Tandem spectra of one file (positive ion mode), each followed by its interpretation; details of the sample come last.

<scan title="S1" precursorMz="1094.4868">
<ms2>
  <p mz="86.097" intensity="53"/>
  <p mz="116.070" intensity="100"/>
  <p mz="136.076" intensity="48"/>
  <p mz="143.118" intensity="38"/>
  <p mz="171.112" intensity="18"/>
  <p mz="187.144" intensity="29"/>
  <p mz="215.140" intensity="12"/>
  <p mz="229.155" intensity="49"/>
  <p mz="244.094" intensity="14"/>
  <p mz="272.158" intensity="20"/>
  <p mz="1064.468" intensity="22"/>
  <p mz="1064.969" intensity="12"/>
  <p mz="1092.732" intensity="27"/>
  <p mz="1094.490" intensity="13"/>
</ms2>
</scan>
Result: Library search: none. No confident formula. By mass alone: 171.112 C8H15N2O2+, 143.118 C7H15N2O+, 136.076 C8H10NO+, 116.070 C5H10NO2+, 86.097 C5H12N+. Possible markers: 136.076 (tyrosine immonium), 86.097 (leucine or isoleucine immonium). Elutes at 6.0 min.

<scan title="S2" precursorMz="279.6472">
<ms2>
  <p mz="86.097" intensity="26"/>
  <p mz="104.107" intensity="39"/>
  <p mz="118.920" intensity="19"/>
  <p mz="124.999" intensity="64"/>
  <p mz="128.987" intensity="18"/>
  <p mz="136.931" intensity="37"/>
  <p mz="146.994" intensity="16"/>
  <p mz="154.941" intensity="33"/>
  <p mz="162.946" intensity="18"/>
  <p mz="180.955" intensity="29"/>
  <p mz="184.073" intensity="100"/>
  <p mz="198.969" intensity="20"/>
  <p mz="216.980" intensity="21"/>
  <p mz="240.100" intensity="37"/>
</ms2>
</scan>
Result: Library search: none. No confident formula. Elutes at 6.7 min.

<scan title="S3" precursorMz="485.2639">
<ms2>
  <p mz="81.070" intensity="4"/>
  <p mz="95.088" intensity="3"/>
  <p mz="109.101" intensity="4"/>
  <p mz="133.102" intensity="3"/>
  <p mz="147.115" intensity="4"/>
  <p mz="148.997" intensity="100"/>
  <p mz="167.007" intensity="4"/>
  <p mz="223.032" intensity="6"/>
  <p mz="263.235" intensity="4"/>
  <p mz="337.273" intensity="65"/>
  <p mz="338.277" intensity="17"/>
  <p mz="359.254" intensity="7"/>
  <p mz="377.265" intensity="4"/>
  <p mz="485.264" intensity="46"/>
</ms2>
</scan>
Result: Tentatively CCCCCC=CCC=CCCCCCCCC(=O)OCC(O)COP(=O)(O)OCC or a related isomer (C23H43O7P, [M+Na]+). Estimated probability 0.52. Elutes at 7.3 min.
Possible structures for C23H43O7P [M+Na]+ (probability): 0.35 CCCCCC=CCC=CCCCCCCCC(=O)OCC(O)COP(=O)(O)OCC | 0.07 CCCCCC=CCC=CCCCCCCCC(=O)OCC(O)COP(=O)(OC)OC (in silico) | 0.58 none of these
Annotated peaks: 81.070 C6H9+ | 148.997 C2H7NaO4P+ | 263.235 C16H32NaO+ | 337.273 C21H37O3+ | 359.254 C21H36NaO3+ | 377.265 C21H38NaO4+ | 485.264 C23H43NaO7P+ (precursor)

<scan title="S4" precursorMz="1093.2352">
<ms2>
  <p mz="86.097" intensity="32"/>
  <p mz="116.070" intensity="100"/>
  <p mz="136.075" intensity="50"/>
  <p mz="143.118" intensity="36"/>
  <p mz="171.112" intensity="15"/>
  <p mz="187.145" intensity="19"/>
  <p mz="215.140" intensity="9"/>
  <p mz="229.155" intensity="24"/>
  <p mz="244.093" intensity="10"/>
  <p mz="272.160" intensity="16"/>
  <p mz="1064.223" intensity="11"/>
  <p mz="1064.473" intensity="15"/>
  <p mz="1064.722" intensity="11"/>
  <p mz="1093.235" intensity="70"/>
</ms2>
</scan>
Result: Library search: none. No confident formula. By mass alone: 143.118 C7H15N2O+, 116.070 C5H10NO2+, 86.097 C5H12N+. Possible markers: 86.097 (leucine or isoleucine immonium). Elutes at 6.1 min.

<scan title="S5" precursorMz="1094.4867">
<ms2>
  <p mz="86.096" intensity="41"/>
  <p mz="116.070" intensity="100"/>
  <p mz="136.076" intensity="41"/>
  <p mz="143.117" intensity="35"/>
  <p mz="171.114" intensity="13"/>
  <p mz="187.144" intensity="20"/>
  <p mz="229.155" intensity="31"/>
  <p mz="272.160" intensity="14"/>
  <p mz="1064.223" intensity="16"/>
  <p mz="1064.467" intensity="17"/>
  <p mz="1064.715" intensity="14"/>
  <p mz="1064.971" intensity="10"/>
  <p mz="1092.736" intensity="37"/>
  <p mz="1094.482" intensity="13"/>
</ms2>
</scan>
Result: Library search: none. No confident formula. By mass alone: 136.076 C8H10NO+, 116.070 C5H10NO2+, 86.096 C5H12N+. Possible markers: 136.076 (tyrosine immonium), 86.096 (leucine or isoleucine immonium). Elutes at 6.2 min.

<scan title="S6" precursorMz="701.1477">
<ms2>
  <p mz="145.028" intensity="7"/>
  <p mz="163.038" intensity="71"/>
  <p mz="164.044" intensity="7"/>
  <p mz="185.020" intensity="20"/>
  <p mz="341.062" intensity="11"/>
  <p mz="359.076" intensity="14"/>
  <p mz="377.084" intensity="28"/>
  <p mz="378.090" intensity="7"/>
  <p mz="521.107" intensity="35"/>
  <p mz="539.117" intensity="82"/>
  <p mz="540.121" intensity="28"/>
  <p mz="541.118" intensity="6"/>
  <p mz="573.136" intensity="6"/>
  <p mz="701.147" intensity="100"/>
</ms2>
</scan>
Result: [M+Na]+ of C34H30O15; best candidate, uncertain: 3,4,5-tricaffeoylquinic acid, O=C(C=Cc1ccc(O)c(O)c1)OC1CC(O)(C(=O)O)CC(OC(=O)C=Cc2ccc(O)c(O)c2)C1OC(=O)C=Cc1ccc(O)c(O)c1. Likely class: Organooxygen compounds. Estimated probability 0.51. Elutes at 4.6 min.
Possible structures for C34H30O15 [M+Na]+ (probability): 0.51 3,4,5-tricaffeoylquinic acid, O=C(C=Cc1ccc(O)c(O)c1)OC1CC(O)(C(=O)O)CC(OC(=O)C=Cc2ccc(O)c(O)c2)C1OC(=O)C=Cc1ccc(O)c(O)c1 | 0.11 1,3,5-Tricaffeoylquinic acid, O=C(C=Cc1ccc(O)c(O)c1)OC1CC(OC(=O)C=Cc2ccc(O)c(O)c2)(C(=O)O)CC(OC(=O)C=Cc2ccc(O)c(O)c2)C1O | 0.05 O=C(C=Cc1ccc(O)c(O)c1)OC1CC(OC(=O)C=Cc2ccc(O)c(O)c2)(C(=O)O)CC(O)C1OC(=O)C=Cc1ccc(O)c(O)c1 | 0.05 O=C(C=Cc1ccc(O)c(O)c1)OC1CCC(O)(C(=O)O)C(OC(=O)C=Cc2ccc(O)c(O)c2)C1OC(=O)C=Cc1ccc(O)c(O)c1 | 0.28 none of these
Annotated peaks: 145.028 C9H5O2+ | 163.038 C9H7O3+ | 341.062 C16H14NaO7+ | 359.076 C18H15O8+ | 377.084 C16H18NaO9+ | 541.118 C23H25O15+ | 573.136 C29H26NaO11+ | 701.147 C34H30NaO15+ (precursor)

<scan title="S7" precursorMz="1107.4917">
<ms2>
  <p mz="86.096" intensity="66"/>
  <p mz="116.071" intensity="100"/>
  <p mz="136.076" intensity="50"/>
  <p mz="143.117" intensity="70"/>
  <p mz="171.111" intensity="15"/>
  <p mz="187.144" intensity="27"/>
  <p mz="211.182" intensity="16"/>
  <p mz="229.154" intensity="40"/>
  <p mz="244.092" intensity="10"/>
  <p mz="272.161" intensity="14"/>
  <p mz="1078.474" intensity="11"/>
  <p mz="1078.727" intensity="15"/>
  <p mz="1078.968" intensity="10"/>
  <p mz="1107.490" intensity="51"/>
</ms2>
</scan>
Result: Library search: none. No confident formula. By mass alone: 143.117 C7H15N2O+, 136.076 C8H10NO+, 116.071 C5H10NO2+, 86.096 C5H12N+. Possible markers: 136.076 (tyrosine immonium), 86.096 (leucine or isoleucine immonium). Elutes at 6.0 min.

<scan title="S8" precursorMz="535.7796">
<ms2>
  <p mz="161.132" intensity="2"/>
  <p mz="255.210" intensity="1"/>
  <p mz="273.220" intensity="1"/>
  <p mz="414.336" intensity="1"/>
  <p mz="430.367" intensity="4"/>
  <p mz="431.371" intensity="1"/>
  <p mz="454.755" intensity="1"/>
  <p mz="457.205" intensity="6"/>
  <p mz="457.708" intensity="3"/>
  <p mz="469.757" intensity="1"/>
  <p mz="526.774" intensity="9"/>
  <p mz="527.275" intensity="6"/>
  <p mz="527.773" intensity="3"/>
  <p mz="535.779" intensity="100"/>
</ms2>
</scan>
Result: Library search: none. No confident formula. By mass alone: 161.132 C12H17+. Elutes at 4.7 min.

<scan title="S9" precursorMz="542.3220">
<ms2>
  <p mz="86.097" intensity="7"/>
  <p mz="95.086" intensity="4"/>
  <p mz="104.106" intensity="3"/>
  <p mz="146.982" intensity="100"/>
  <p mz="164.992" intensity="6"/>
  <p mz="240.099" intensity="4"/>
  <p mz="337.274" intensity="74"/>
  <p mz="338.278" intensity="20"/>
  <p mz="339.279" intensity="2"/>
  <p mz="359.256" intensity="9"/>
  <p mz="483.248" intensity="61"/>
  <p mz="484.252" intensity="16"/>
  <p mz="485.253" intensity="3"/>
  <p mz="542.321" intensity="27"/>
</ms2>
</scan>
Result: Ion C26H50NNaO7P+, likely [M+Na]+ of C26H50NO7P; structure open. Likely class: Glycerophospholipids. Estimated probability 1.00. Elutes at 6.7 min.
Annotated peaks: 86.097 C5H12N+ | 146.982 C2H5NaO4P+ | 164.992 C2H7NaO5P+ | 337.274 C21H37O3+ | 359.256 C21H36NaO3+ | 483.248 C23H41NaO7P+ (loss of C3H9N) | 542.321 C26H50NNaO7P+ (precursor)

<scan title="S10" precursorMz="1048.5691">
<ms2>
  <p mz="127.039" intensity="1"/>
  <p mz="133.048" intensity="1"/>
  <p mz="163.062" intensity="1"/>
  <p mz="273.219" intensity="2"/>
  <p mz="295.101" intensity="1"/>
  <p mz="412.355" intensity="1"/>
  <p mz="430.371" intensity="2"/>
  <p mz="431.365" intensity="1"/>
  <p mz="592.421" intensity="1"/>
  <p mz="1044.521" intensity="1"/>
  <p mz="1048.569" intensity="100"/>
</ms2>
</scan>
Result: Ion formula probably C51H86NO21+. This scan alone may not settle the call. Elutes at 4.7 min.

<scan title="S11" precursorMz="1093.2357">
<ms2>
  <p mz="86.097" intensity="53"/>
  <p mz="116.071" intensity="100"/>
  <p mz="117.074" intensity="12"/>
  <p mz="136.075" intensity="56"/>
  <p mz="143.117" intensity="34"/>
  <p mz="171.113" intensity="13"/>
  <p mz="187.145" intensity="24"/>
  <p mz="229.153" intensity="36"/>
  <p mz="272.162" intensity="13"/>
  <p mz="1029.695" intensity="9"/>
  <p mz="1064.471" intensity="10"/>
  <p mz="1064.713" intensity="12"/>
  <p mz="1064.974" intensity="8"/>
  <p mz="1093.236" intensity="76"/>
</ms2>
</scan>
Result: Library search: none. No confident formula. By mass alone: 171.113 C8H15N2O2+, 136.075 C8H10NO+, 116.071 C5H10NO2+, 86.097 C5H12N+. Possible markers: 136.075 (tyrosine immonium), 86.097 (leucine or isoleucine immonium). Elutes at 6.0 min.

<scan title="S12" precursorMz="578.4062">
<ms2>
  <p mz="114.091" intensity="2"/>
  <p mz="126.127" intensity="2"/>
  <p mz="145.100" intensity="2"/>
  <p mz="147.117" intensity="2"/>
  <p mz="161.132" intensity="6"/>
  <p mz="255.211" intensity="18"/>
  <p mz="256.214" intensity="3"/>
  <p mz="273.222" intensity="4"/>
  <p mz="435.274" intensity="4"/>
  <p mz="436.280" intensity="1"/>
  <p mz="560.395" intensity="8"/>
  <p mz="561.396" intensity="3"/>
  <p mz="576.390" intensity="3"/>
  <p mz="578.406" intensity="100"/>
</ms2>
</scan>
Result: Likely CC1CCC2(NC1)OC1CC3C4CCC5CC(OC6OC(CO)C(O)C(O)C6O)CCC5(C)C4CCC3(C)C1C2C or a close isomer (C33H55NO7, [M+H]+). Likely class: Steroids and steroid derivatives. Estimated probability 0.71. Elutes at 4.6 min.
Possible structures for C33H55NO7 [M+H]+ (probability): 0.71 CC1CCC2(NC1)OC1CC3C4CCC5CC(OC6OC(CO)C(O)C(O)C6O)CCC5(C)C4CCC3(C)C1C2C | 0.29 none of these
Annotated peaks: 114.091 C6H12NO+ | 126.127 C8H16N+ | 147.117 C11H15+ | 161.132 C12H17+ | 255.211 C19H27+ | 273.222 C19H29O+ | 435.274 C25H39O6+ | 560.395 C33H54NO6+ (loss of H2O) | 578.406 C33H56NO7+ (precursor)

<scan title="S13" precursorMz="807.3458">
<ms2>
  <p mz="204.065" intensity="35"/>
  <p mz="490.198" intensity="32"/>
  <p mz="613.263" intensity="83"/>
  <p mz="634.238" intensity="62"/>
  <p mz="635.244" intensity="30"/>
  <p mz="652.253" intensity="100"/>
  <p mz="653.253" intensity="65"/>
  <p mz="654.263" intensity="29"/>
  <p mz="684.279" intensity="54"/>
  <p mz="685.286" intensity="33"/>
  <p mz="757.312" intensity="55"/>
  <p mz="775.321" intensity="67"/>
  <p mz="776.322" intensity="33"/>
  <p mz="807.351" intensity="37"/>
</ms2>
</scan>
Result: Tentatively C=CC1=C(C)C(Cc2[nH]c(C3c4[nH]c(Cc5[nH]c(C=O)c(C)c5CCOC5OC(CO)C(O)C(O)C5O)c(C)c4C(=O)C3C(=O)OC)c(CCC(=O)O)c2C)NC1=O or a related isomer (C41H50N4O13, [M+H]+). Estimated probability 0.56. Elutes at 4.7 min.
Possible structures for C41H50N4O13 [M+H]+ (probability): 0.56 C=CC1=C(C)C(Cc2[nH]c(C3c4[nH]c(Cc5[nH]c(C=O)c(C)c5CCOC5OC(CO)C(O)C(O)C5O)c(C)c4C(=O)C3C(=O)OC)c(CCC(=O)O)c2C)NC1=O | 0.44 none of these
Annotated peaks: 204.065 C11H10NO3+ | 490.198 C27H28N3O6+ | 634.238 C33H36N3O10+ | 652.253 C38H38NO9+ | 654.263 C33H40N3O11+ | 684.279 C39H42NO10+ | 807.351 C41H51N4O13+ (precursor)

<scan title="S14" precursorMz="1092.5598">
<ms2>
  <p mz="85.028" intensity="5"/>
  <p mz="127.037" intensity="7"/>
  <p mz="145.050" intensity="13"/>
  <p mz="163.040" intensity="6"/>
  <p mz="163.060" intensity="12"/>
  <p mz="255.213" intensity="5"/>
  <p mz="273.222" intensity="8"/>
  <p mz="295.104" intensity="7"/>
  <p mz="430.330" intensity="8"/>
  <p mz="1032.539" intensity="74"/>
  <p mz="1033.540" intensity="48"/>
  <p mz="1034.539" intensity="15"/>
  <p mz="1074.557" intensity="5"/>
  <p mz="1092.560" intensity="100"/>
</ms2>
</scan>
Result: Ion formula probably C52H86NO23+. Estimated probability 0.53. Elutes at 4.6 min.
Possible structures for C52H85NO23 [M+H]+ (probability): 0.40 CC(=O)OC1CC(C)CNC12OC1CC3C4CCC5CC(OC6OC(CO)C(OC7OC(CO)C(O)C(OC8OCC(O)C(O)C8O)C7OC7OC(CO)C(O)C(O)C7O)C(O)C6O)CCC5(C)C4CCC3(C)C1C2C | 0.60 none of these
Annotated peaks: 85.028 C4H5O2+ | 145.050 C6H9O4+ | 163.060 C6H11O5+ | 273.222 C19H29O+ | 430.330 C27H44NO3+ | 1032.539 C50H82NO21+ (loss of C2H4O2) | 1092.560 C52H86NO23+ (precursor)

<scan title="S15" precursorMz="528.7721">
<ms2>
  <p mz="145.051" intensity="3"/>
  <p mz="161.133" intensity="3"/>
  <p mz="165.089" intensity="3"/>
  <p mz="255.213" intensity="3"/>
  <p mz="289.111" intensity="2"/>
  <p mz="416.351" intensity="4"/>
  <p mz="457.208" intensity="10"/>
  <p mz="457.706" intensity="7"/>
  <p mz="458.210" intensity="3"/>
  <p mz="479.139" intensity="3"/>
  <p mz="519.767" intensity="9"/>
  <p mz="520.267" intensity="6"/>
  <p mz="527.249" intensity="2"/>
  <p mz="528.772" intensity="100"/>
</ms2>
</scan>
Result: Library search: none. No confident formula. By mass alone: 145.051 C7H5N4+. Elutes at 4.6 min.

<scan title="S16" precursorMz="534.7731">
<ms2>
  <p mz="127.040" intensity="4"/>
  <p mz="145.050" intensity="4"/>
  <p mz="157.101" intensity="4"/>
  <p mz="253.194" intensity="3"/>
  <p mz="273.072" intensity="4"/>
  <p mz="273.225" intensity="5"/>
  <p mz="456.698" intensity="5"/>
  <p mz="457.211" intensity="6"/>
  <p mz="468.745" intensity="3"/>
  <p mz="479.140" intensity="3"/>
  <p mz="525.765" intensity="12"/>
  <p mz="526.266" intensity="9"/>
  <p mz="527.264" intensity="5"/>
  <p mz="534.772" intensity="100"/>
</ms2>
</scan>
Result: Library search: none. No confident formula. By mass alone: 157.101 C12H13+. Elutes at 4.6 min.

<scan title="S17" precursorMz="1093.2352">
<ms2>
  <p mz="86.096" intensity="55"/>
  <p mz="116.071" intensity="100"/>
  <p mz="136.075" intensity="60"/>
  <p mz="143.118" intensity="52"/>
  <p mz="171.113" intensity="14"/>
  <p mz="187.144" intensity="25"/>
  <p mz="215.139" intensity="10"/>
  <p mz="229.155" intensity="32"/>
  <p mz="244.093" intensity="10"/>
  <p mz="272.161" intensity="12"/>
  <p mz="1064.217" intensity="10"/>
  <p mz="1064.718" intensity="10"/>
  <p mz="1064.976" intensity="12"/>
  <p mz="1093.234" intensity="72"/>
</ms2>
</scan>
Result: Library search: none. No confident formula. By mass alone: 171.113 C8H15N2O2+, 143.118 C7H15N2O+, 136.075 C8H10NO+, 116.071 C5H10NO2+, 86.096 C5H12N+. Possible markers: 136.075 (tyrosine immonium), 86.096 (leucine or isoleucine immonium). Elutes at 6.1 min.

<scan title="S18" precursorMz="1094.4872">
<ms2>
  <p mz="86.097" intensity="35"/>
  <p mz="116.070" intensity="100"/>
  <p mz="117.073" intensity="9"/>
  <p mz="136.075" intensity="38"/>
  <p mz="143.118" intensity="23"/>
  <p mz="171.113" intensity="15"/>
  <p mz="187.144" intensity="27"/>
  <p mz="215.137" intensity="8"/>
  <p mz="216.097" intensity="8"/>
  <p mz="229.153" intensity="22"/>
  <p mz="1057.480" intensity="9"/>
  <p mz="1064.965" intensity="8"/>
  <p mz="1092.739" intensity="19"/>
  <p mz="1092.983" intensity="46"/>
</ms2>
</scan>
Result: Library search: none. No confident formula. By mass alone: 171.113 C8H15N2O2+, 143.118 C7H15N2O+, 116.070 C5H10NO2+. Elutes at 6.0 min.

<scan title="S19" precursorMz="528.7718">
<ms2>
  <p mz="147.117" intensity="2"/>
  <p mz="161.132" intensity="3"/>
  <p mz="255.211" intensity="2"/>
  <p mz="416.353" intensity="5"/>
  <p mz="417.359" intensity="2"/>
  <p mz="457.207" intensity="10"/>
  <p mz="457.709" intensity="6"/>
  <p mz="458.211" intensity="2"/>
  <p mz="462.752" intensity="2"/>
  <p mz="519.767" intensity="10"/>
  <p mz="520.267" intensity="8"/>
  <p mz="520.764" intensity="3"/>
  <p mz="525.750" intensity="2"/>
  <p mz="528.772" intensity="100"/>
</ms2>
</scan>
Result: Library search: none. No confident formula. By mass alone: 161.132 C12H17+, 147.117 C11H15+. Elutes at 4.5 min.

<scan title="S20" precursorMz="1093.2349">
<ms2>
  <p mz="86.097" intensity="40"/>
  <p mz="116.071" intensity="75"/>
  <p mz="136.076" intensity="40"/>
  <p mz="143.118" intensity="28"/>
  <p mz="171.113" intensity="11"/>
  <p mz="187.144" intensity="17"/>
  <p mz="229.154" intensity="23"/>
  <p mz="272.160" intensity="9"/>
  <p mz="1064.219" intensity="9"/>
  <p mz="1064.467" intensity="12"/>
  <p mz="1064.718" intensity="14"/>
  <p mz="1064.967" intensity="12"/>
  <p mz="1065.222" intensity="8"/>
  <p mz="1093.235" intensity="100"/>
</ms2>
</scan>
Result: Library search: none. No confident formula. By mass alone: 171.113 C8H15N2O2+, 143.118 C7H15N2O+, 136.076 C8H10NO+, 116.071 C5H10NO2+, 86.097 C5H12N+. Possible markers: 136.076 (tyrosine immonium), 86.097 (leucine or isoleucine immonium). Elutes at 6.3 min.

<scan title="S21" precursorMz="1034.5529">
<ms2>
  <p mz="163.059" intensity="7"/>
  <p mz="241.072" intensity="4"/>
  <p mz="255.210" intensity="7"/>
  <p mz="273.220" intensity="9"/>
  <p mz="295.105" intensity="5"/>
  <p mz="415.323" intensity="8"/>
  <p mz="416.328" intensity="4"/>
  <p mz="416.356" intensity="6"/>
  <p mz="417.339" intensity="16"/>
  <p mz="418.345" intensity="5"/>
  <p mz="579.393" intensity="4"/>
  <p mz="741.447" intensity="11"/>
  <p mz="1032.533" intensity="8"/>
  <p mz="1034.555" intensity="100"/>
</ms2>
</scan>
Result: Tentatively Tomatine, CC1CCC2(NC1)OC1CC3C4CCC5CC(OC6OC(CO)C(OC7OC(CO)C(O)C(OC8OCC(O)C(O)C8O)C7OC7OC(CO)C(O)C(O)C7O)C(O)C6O)CCC5(C)C4CCC3(C)C1C2C or a related isomer (C50H83NO21, [M+H]+). Estimated probability 0.55. Elutes at 4.6 min.
Possible structures for C50H83NO21 [M+H]+ (probability): 0.55 Tomatine, CC1CCC2(NC1)OC1CC3C4CCC5CC(OC6OC(CO)C(OC7OC(CO)C(O)C(OC8OCC(O)C(O)C8O)C7OC7OC(CO)C(O)C(O)C7O)C(O)C6O)CCC5(C)C4CCC3(C)C1C2C | 0.13 CC1CCC2(NC1)OC1CC3C4CCC5CC(OC6OC(CO)C(OC7OC(CO)C(OC8OCC(O)C(O)C8O)C(O)C7OC7OC(CO)C(O)C(O)C7O)C(O)C6O)CCC5(C)C4CCC3(C)C1C2C | 0.32 none of these
Annotated peaks: 241.072 C14H11NO3+• | 255.210 C19H27+ | 273.220 C19H29O+ | 295.105 C14H17NO6+• | 415.323 C30H41N+• | 417.339 C30H43N+• | 579.393 C36H53NO5+• | 1034.555 C50H84NO21+ (precursor)

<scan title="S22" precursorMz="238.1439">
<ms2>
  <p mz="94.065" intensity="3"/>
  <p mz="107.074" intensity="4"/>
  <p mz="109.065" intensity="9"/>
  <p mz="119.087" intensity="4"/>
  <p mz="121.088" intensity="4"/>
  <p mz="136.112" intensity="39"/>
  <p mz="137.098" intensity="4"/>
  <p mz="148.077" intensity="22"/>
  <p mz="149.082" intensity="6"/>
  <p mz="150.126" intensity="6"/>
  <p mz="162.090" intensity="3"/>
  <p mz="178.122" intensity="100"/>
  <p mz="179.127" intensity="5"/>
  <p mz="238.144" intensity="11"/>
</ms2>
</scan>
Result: Ion C13H20NO3+, likely [M+H]+ of C13H19NO3; structure open. Estimated probability 0.86. Elutes at 5.4 min.
Annotated peaks: 109.065 C7H9O+ | 136.112 C9H14N+ | 178.122 C11H16NO+ (loss of C2H4O2) | 238.144 C13H20NO3+ (precursor)

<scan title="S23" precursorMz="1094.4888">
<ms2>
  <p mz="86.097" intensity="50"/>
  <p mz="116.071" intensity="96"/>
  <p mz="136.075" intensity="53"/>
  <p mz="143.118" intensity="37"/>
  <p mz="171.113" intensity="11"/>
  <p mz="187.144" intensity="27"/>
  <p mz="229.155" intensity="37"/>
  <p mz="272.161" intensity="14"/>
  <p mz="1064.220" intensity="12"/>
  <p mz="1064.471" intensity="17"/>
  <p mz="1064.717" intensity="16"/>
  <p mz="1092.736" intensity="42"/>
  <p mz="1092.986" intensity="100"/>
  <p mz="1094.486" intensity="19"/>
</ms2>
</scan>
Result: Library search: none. No confident formula. By mass alone: 171.113 C8H15N2O2+, 143.118 C7H15N2O+, 136.075 C8H10NO+, 116.071 C5H10NO2+, 86.097 C5H12N+. Possible markers: 136.075 (tyrosine immonium), 86.097 (leucine or isoleucine immonium). Elutes at 5.4 min.

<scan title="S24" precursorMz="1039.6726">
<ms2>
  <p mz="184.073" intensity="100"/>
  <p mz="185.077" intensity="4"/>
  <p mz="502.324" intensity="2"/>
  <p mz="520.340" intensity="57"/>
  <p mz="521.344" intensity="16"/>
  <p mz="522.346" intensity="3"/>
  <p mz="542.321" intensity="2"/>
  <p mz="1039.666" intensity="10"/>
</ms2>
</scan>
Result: Ion formula probably C52H101N2O14P2+. Estimated probability 0.84. Elutes at 6.7 min.
Annotated peaks: 184.073 C5H15NO4P+ | 1039.666 C52H101N2O14P2+ (precursor)

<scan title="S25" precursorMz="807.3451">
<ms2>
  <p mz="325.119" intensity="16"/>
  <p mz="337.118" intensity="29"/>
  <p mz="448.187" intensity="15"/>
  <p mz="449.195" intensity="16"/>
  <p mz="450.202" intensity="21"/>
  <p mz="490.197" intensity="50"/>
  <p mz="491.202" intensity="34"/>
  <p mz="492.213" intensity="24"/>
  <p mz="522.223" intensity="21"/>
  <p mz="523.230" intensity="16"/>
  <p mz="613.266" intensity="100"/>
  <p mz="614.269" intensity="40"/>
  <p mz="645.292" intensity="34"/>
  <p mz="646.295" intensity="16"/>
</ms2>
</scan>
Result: Tentatively C=CC1=C(C)C(Cc2[nH]c(C3c4[nH]c(Cc5[nH]c(C=O)c(C)c5CCOC5OC(CO)C(O)C(O)C5O)c(C)c4C(=O)C3C(=O)OC)c(CCC(=O)O)c2C)NC1=O or a related isomer (C41H50N4O13, [M+H]+). Estimated probability 0.50. Elutes at 4.7 min.
Possible structures for C41H50N4O13 [M+H]+ (probability): 0.50 C=CC1=C(C)C(Cc2[nH]c(C3c4[nH]c(Cc5[nH]c(C=O)c(C)c5CCOC5OC(CO)C(O)C(O)C5O)c(C)c4C(=O)C3C(=O)OC)c(CCC(=O)O)c2C)NC1=O | 0.50 none of these
Annotated peaks: 325.119 C18H17N2O4+ | 337.118 C19H17N2O4+ | 448.187 C25H26N3O5+ | 449.195 C27H29O6+ | 450.202 C25H28N3O5+ | 490.197 C27H28N3O6+ | 491.202 C24H31N2O9+ | 492.213 C27H30N3O6+ | 522.223 C28H32N3O7+ | 523.230 C25H35N2O10+ | 645.292 C35H41N4O8+

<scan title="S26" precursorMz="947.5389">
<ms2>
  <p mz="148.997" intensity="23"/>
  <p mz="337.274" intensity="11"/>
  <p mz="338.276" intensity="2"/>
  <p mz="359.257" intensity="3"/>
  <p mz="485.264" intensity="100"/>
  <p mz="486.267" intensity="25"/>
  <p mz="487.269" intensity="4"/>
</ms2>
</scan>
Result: Ion formula probably C46H86NaO14P2+. Estimated probability 0.85. Elutes at 7.4 min.
Annotated peaks: 148.997 C2H7NaO4P+ | 337.274 C21H37O3+

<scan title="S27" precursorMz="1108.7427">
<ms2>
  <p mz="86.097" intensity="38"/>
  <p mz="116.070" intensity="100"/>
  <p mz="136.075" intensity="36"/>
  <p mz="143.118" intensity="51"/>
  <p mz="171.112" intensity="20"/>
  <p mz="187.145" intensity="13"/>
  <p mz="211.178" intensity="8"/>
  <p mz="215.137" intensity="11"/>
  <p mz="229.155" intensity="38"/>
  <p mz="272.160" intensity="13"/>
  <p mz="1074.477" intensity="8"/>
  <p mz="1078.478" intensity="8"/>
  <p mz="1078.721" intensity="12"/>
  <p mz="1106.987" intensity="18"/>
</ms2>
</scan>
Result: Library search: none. No confident formula. By mass alone: 143.118 C7H15N2O+, 136.075 C8H10NO+, 116.070 C5H10NO2+, 86.097 C5H12N+. Possible markers: 136.075 (tyrosine immonium), 86.097 (leucine or isoleucine immonium). Elutes at 6.0 min.

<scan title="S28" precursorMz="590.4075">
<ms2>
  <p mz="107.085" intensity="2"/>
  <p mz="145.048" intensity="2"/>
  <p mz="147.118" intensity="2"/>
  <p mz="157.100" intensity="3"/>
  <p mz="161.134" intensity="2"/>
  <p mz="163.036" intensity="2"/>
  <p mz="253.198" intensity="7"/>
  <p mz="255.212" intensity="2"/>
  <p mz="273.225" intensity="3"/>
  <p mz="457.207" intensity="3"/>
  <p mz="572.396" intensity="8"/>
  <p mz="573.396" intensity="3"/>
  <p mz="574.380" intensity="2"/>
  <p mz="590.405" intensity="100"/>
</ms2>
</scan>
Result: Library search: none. No confident formula. Mass differences fit H2O to 572.396. Elutes at 4.6 min.

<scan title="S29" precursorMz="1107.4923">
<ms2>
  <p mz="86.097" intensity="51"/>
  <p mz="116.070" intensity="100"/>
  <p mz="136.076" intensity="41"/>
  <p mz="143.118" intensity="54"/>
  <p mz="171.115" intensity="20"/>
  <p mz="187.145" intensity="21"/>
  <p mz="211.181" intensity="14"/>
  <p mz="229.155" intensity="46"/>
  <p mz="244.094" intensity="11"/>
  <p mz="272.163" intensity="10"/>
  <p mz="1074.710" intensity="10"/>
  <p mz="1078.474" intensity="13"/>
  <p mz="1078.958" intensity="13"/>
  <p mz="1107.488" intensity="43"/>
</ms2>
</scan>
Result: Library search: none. No confident formula. By mass alone: 143.118 C7H15N2O+, 136.076 C8H10NO+, 116.070 C5H10NO2+, 86.097 C5H12N+. Possible markers: 136.076 (tyrosine immonium), 86.097 (leucine or isoleucine immonium). Elutes at 5.4 min.

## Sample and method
Source: Solanum lycopersicum
Acquired on: maXis
Preparation in this study: Ethanol-water (19:1) extraction of frozen solid tomato; C18 reverse-phase UHPLC on Bruker maXis Impact, positive ESI, MS and MS/MS.
This injection: setting: Grocery Store; extract: ethanol-water (19:1); material: tomato fruit; method: C18 reverse phase, positive ESI, maXis Impact; time: day 4; treatment: fresh; strain: cherry tomato; organic: yes
Dataset: Sytem wide MS class 2018 Food group 2 tomato
